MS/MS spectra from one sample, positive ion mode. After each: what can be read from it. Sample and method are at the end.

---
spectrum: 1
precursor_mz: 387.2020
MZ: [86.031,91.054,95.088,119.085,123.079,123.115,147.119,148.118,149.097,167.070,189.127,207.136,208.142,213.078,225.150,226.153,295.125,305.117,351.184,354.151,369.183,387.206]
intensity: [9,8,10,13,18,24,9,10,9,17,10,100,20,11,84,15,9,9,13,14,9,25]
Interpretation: Ion C19H31O8+, likely [M+H]+ of C19H30O8; structure open. Eluted at 1.9 min.
Annotated peaks: 91.054 C7H7+; 119.085 C9H11+; 123.079 C8H11O+; 149.097 C10H13O+; 167.070 C9H11O3+; 189.127 C13H17O+; 207.136 C13H19O2+; 225.150 C13H21O3+
Structure candidates for C19H30O8 [M+H]+, most likely first: CC(=O)C=CC12OC1(C)CC(OC1OC(CO)C(O)C(O)C1O)CC2(C)C, p=0.07; CC1=CC(=O)CC(C)(C)C1=CC(O)C(C)OC1OC(CO)C(O)C(O)C1O, p=0.03; something else, p=0.90

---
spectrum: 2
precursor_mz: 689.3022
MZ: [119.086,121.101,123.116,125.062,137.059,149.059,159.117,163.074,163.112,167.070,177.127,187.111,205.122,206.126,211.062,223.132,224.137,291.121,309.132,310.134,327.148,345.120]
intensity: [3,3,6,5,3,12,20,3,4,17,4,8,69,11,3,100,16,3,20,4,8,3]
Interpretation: Ion formula probably C32H49O16+. Eluted at 1.9 min.
Annotated peaks: 123.116 C9H15+; 149.059 C9H9O2+; 159.117 C12H15+; 163.112 C11H15O+; 167.070 C9H11O3+; 187.111 C13H15O+; 205.122 C13H17O2+; 223.132 C13H19O3+; 309.132 C16H21O6+

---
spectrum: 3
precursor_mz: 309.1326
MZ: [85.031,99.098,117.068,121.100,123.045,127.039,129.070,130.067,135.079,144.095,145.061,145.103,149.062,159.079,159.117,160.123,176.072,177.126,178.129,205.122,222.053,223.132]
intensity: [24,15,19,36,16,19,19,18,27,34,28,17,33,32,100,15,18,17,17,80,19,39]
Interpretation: Ion formula C16H21O6+; adduct and structure open. Eluted at 1.9 min.

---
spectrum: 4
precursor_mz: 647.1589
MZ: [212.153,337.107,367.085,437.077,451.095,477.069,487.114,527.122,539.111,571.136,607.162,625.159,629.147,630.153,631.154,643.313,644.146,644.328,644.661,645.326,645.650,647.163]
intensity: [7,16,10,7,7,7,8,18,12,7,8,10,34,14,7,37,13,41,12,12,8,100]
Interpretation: Ion formula probably C28H32NaO16+. Eluted at 2.0 min.

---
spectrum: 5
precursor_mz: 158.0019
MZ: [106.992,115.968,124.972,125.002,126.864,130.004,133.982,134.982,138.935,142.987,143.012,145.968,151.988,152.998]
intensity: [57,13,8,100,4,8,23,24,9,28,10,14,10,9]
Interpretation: Reads as inorganic or metal-containing ion. This scan alone may not settle the call. Eluted at 2.1 min.

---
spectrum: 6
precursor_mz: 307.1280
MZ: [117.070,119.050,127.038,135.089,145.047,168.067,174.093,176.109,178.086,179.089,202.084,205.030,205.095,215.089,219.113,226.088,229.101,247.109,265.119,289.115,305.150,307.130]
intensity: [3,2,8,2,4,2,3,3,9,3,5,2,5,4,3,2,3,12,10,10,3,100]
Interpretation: Ion formula probably C15H19N2O5+. Eluted at 2.1 min.
Annotated peaks: 117.070 C9H9+; 119.050 C8H7O+; 127.038 C6H7O3+; 168.067 C8H10NO3+; 174.093 C11H12NO+; 178.086 C10H12NO2+; 205.095 C11H13N2O2+; 215.089 C10H15O5+ (loss of C5H4N2); 219.113 C12H15N2O2+ (loss of C3H4O3); 226.088 C14H12NO2+ (loss of CH7NO3); 247.109 C13H15N2O3+ (loss of C2H4O2); 265.119 C13H17N2O4+ (loss of C2H2O); 289.115 C15H17N2O4+ (loss of H2O); 307.130 C15H19N2O5+ (precursor)

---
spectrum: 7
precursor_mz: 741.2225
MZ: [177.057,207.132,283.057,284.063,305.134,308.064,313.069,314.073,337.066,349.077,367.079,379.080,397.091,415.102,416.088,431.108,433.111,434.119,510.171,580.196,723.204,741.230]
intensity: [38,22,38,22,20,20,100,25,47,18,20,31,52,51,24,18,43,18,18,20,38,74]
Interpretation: Ion C33H41O19+, likely [M+H]+ of C33H40O19; structure open. Eluted at 2.2 min.
Annotated peaks: 305.134 C24H17+; 313.069 C17H13O6+; 349.077 C13H17O11+; 367.079 C20H15O7+; 379.080 C21H15O7+; 397.091 C21H17O8+; 415.102 C21H19O9+; 433.111 C21H21O10+; 741.230 C33H41O19+ (precursor)
Structure candidates for C33H40O19 [M+H]+, most likely first: 7-O-[alpha-rhamnosyl-(1->2)-glucosyl]isovitexin, CC1OC(OC2C(Oc3cc4oc(-c5ccc(O)cc5)cc(=O)c4c(O)c3C3OC(CO)C(O)C(O)C3O)OC(CO)C(O)C2O)C(O)C(O)C1O, p=0.26; CC1OC(OCC2OC(Oc3cc4oc(-c5ccc(O)cc5)cc(=O)c4c(O)c3C3OC(CO)C(O)C(O)C3O)C(O)C(O)C2O)C(O)C(O)C1O, p=0.04; CC1OC(OC2C(c3c(O)cc(OC4OC(CO)C(O)C(O)C4O)c4c(=O)cc(-c5ccc(O)cc5)oc34)OC(CO)C(O)C2O)C(O)C(O)C1O, p=0.03; something else, p=0.67

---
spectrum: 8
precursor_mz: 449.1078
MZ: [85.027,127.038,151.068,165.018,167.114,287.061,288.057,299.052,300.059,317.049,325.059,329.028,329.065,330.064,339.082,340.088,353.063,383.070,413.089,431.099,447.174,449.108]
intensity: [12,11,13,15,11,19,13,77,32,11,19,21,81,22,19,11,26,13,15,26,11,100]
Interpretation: Ion formula C21H21O11+; adduct and structure open. Eluted at 2.2 min.

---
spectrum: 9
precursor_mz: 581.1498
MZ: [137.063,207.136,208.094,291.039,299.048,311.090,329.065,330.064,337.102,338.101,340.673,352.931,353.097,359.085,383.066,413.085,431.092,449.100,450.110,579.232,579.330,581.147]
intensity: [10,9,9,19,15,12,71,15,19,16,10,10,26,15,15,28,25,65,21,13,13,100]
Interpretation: Ion formula C26H29O15+; adduct and structure open. Eluted at 2.2 min.

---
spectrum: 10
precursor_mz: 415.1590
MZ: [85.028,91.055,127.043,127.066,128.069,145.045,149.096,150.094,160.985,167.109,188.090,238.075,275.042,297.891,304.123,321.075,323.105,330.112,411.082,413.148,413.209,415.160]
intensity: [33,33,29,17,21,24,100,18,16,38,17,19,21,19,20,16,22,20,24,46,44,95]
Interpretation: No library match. Formula: undetermined. Losses from the precursor: C12H20O10 to 91.055. Small ions: 91.055 C7H7+. Commonly read as 91.055 (benzyl or tropylium), though other structures fit. Eluted at 2.2 min.

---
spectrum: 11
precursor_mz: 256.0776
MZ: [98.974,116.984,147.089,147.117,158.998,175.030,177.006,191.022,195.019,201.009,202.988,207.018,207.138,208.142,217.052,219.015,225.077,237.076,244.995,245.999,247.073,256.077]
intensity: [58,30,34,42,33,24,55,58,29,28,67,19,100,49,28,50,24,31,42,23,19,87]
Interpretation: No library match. Formula: undetermined. Eluted at 2.3 min.

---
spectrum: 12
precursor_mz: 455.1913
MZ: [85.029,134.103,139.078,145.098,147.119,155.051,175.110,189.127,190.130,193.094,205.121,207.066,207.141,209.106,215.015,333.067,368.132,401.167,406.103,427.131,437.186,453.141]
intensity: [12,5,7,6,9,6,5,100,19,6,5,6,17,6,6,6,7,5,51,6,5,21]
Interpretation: Ion formula probably C22H31O10+. This scan alone may not settle the call. Eluted at 2.3 min.
Annotated peaks: 85.029 C4H5O2+; 175.110 C12H15O+; 189.127 C13H17O+; 205.121 C13H17O2+; 207.066 C11H11O4+

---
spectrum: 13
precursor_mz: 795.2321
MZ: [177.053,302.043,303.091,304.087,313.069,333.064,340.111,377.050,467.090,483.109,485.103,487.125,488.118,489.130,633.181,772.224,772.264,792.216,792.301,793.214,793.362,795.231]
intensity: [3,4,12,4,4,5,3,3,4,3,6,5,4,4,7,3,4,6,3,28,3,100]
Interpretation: Ion formula probably C34H44NaO20+. This scan alone may not settle the call. Eluted at 2.3 min.
Annotated peaks: 303.091 C9H19O11+; 333.064 C9H17O13+; 489.130 C13H29O19+; 795.231 C34H44NaO20+ (precursor)

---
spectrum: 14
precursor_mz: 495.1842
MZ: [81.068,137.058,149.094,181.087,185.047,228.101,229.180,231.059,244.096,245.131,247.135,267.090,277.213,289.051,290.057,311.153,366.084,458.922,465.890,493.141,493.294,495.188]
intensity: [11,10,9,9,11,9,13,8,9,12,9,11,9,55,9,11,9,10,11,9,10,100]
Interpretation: Ion formula C22H32NaO11+; adduct and structure open. This scan alone may not settle the call. Eluted at 2.3 min.

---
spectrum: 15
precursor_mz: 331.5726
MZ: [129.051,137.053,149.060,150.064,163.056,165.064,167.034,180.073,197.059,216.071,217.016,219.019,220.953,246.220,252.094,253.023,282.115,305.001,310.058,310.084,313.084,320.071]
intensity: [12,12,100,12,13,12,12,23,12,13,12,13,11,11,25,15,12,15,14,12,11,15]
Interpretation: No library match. Formula: undetermined. Eluted at 2.4 min.

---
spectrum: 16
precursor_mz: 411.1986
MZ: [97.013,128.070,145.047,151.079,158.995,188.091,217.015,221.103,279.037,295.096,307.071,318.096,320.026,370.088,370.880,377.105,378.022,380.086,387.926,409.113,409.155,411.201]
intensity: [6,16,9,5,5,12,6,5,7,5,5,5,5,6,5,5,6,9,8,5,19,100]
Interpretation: Ion formula probably C19H32NaO8+. This ion alone may not settle the call. Eluted at 2.4 min.

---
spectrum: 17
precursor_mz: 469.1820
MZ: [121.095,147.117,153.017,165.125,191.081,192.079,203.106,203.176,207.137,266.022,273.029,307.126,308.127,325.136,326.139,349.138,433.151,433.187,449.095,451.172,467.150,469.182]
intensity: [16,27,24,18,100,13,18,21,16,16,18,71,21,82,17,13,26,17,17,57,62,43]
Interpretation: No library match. Formula: undetermined. Losses from the precursor: H2O to 451.172, C6H10O5 to 307.126. Small ions: 147.117 C11H15+. Eluted at 2.5 min.

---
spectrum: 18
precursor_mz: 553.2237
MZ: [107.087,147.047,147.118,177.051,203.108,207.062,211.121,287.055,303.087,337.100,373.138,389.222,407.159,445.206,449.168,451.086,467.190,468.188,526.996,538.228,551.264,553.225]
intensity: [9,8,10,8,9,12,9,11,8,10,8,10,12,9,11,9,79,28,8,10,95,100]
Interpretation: Ion formula probably C29H38NaO7S+. This scan alone may not settle the call. Eluted at 2.5 min.
Annotated peaks: 107.087 C8H11+; 147.047 C6H11O2S+; 177.051 C8H10NaO3+; 203.108 C10H19O2S+; 207.062 C9H12NaO4+; 373.138 C22H22NaO4+; 445.206 C25H33O5S+; 467.190 C27H31O5S+ (loss of C2H7NaO2); 553.225 C29H38NaO7S+ (precursor)
Structure candidates for C29H38O7S [M+Na]+, most likely first: Tipelukast, CCCc1c(SCCCOc2ccc(C(C)=O)c(OCCCC(=O)O)c2CCC)ccc(C(C)=O)c1O, p=0.31; something else, p=0.69

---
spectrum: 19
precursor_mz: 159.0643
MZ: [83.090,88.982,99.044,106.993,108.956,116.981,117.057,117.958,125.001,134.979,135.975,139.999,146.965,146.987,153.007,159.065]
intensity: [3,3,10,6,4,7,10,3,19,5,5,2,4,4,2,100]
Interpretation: Ion formula C7H11O4+; adduct and structure open. This scan alone may not settle the call. Eluted at 2.5 min.

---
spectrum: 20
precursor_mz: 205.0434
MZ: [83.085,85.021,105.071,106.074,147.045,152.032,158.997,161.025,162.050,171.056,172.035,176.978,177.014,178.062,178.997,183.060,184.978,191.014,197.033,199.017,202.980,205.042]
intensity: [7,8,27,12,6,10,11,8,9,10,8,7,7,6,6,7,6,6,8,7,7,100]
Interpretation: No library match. Formula: undetermined. Losses from the precursor: H2S to 171.056. Small ions: 105.071 C8H9+. Eluted at 2.7 min.

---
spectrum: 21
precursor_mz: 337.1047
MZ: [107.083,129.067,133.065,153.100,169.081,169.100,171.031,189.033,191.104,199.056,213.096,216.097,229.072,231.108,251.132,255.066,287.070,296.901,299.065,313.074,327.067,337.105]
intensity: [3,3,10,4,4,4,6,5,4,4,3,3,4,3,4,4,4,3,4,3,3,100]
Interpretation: Ion formula probably C18H18NaO5+. Eluted at 2.7 min.

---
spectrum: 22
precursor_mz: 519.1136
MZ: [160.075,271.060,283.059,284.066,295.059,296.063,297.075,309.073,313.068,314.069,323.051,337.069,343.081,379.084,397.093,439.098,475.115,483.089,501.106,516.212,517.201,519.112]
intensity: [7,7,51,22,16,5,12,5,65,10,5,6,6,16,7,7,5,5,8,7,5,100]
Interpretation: Ion C24H23O13+, likely [M+H]+ of C24H22O13; structure open. Eluted at 2.7 min.
Annotated peaks: 271.060 C15H11O5+; 283.059 C16H11O5+; 295.059 C17H11O5+; 297.075 C17H13O5+; 309.073 C18H13O5+; 313.068 C17H13O6+; 337.069 C19H13O6+; 343.081 C18H15O7+; 397.093 C21H17O8+; 439.098 C23H19O9+ (loss of CH4O4); 483.089 C24H19O11+ (loss of 2 H2O); 501.106 C24H21O12+ (loss of H2O); 519.112 C24H23O13+ (precursor)
Structure candidates for C24H22O13 [M+H]+, most likely first: O=C(O)CC(=O)OCC1OC(c2c(O)cc(O)c3c(=O)cc(-c4ccc(O)cc4)oc23)C(O)C(O)C1O, p=0.22; O=C(O)CC(=O)OCC1OC(c2c(O)cc(O)c3c(=O)c(-c4ccc(O)cc4)coc23)C(O)C(O)C1O, p=0.11; something else, p=0.67

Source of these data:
Sample origin: Citrus sinensis
Instrument: maXis 4G
Preparation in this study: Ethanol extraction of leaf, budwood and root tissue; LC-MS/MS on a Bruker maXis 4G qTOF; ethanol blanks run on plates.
Disease rating: 1.5
Setting: orchard grove
Extract: ethanol
Genotype: rootstock Sour Orange
Strain: Parson Brown scion
Health: Survivor
Material: Leaf
Study: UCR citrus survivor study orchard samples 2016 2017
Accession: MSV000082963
